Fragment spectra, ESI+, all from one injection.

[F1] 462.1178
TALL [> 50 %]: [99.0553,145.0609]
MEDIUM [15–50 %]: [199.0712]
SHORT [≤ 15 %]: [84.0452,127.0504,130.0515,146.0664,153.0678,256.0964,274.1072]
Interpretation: Fragments with one fitting formula: 145.0609 C5H9N2O3+, 127.0504 C5H7N2O2+, 99.0553 C4H7N2O+. Retention time: 0.6 min.

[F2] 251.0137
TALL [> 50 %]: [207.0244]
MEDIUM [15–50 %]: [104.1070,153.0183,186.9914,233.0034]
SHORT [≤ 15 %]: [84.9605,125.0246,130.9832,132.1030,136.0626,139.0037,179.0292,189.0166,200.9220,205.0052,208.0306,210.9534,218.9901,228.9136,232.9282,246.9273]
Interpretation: Losses from the precursor: H2O to 233.0034, CO2 to 207.0244. Retention time: 0.7 min.

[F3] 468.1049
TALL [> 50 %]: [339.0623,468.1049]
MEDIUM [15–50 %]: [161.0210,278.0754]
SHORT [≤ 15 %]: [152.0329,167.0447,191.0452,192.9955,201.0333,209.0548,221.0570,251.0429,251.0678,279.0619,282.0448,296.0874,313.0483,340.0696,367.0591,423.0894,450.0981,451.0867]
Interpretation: Ion formula probably C17H23N3NaO9S+. Retention time: 1.5 min.
Peaks:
152.0329 C5H7NNaO3+
161.0210 C7H6NaO3+
167.0447 C7H7N2O3+
209.0548 C9H9N2O4+
296.0874 C12H14N3O6+ loss of C5H9NaO3S
339.0623 C12H16N2NaO6S+ loss of C5H7NO3
340.0696 C11H18NO9S+ loss of C6H5N2Na
367.0591 C15H15N2O7S+ loss of C2H8NNaO2
468.1049 C17H23N3NaO9S+ precursor

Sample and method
Organism or sample type: Zea mays with Bacillus subtilis
Instrument: Q-Exactive
Study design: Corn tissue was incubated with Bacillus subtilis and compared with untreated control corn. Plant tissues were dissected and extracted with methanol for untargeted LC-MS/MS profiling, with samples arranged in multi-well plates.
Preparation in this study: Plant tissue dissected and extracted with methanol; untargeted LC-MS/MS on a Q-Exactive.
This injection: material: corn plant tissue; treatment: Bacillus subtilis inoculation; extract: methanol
Project: Corn-Bacillus Interaction V
